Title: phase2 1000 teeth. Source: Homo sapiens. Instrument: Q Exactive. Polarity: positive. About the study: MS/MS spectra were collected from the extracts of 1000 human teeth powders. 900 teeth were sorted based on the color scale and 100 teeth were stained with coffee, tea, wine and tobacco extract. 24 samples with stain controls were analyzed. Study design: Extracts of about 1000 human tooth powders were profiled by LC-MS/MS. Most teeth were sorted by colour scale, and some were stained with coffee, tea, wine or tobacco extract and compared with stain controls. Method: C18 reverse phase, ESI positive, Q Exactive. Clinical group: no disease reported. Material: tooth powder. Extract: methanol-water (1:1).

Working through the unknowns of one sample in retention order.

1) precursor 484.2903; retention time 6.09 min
83.0856; 15 C6H11+
87.0441; 6 C4H7O2+
95.0855; 8 C7H11+
113.0596; 100 C6H9O2+
123.0804; 8 C8H11O+
151.0754; 14 C9H11O2+
155.1066; 31 C9H15O2+
169.1222; 4 C10H17O2+
Annotation?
Best ion formula, uncertain: C25H42NO8+. Estimated probability 0.74.

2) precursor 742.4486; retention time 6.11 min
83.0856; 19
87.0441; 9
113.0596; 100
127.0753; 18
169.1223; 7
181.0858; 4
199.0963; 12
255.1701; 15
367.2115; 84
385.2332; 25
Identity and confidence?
Formula candidates: C37H64N3O12+, score 0.23. By mass alone: 169.1223 C10H17O2+, 127.0753 C7H11O2+, 113.0596 C6H9O2+, 87.0441 C4H7O2+, 83.0856 C6H11+.

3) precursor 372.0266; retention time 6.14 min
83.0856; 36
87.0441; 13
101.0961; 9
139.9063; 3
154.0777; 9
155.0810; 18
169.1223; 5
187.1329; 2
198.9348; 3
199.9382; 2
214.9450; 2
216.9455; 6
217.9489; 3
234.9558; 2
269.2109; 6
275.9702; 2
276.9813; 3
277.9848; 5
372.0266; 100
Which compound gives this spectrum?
Reads as inorganic or metal-containing ion. A better scan would help confirm this. Estimated probability 0.78.

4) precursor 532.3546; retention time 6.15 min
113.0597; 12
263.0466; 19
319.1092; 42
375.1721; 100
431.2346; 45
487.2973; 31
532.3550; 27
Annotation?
Formula candidates: C31H51NO4P+, score 0.44. Mass differences fit C2H7N to 487.2973. By mass alone: 113.0597 C6H9O2+.

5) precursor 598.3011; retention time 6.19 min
131.0491; 6 C9H7O+
135.0440; 47 C8H7O2+
143.0703; 71 C7H11O3+
173.0961; 100 C12H13O+
211.0964; 6 C11H15O4+
277.1432; 19 C16H21O4+
What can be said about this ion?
[M+NH4]+ of C33H40O9; best candidate, uncertain: C=C(C)C(=O)OCC(O)COc1ccc(C(C)(C)c2ccc(OCC(COC(=O)C(=C)C)OC(=O)C(=C)C)cc2)cc1. Estimated probability 0.67.
Chance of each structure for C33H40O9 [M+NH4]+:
  C=C(C)C(=O)OCC(O)COc1ccc(C(C)(C)c2ccc(OCC(COC(=O)C(=C)C)OC(=O)C(=C)C)cc2)cc1: 0.67
  C=C(C)OC(=O)CC(O)COc1ccc(C(C)(C)c2ccc(OCC(COC(=O)C(=C)C)OC(=O)C(=C)C)cc2)cc1: 0.05
  other: 0.28

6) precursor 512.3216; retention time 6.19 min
83.0857; 30 C6H11+
87.0441; 5 C4H7O2+
107.0855; 10 C8H11+
109.1012; 5 C8H13+
111.0441; 17 C6H7O2+
135.0804; 14 C9H11O+
137.0961; 39 C9H13O+
153.0911; 26 C9H13O2+
163.0754; 17 C10H11O2+
181.0859; 34 C10H13O3+
195.1015; 4 C11H15O3+
199.0965; 50 C10H15O4+
209.0809; 100 C11H13O4+
227.0915; 34 C11H15O5+
281.1745; 22 C16H25O4+
309.1693; 60 C17H25O5+
Identity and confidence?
Best ion formula, uncertain: C27H46NO8+. Estimated probability 0.82.

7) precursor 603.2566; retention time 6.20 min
113.0599; 5 C6H9O2+
119.0856; 10 C9H11+
135.0441; 5 C8H7O2+
143.0703; 15 C7H11O3+
147.0805; 100 C10H11O+
173.0962; 10 C12H13O+
603.2500; 37 C33H40NaO9+ (precursor)
What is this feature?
[M+Na]+ of C33H40O9; best candidate, uncertain: C=C(C)C(=O)OCC(O)COc1ccc(C(C)(C)c2ccc(OCC(COC(=O)C(=C)C)OC(=O)C(=C)C)cc2)cc1. A better scan would help confirm this. Estimated probability 0.60.
Chance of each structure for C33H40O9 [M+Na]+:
  C=C(C)C(=O)OCC(O)COc1ccc(C(C)(C)c2ccc(OCC(COC(=O)C(=C)C)OC(=O)C(=C)C)cc2)cc1: 0.60
  other: 0.40

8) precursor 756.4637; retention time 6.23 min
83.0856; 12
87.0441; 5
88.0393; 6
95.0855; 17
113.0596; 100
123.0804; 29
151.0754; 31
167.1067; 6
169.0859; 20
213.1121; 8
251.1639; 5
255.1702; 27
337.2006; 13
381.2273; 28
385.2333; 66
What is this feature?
Formula candidates: C38H66N3O12+, score 0.22. By mass alone: 123.0804 C8H11O+, 113.0596 C6H9O2+, 95.0855 C7H11+, 88.0393 C3H6NO2+, 83.0856 C6H11+.
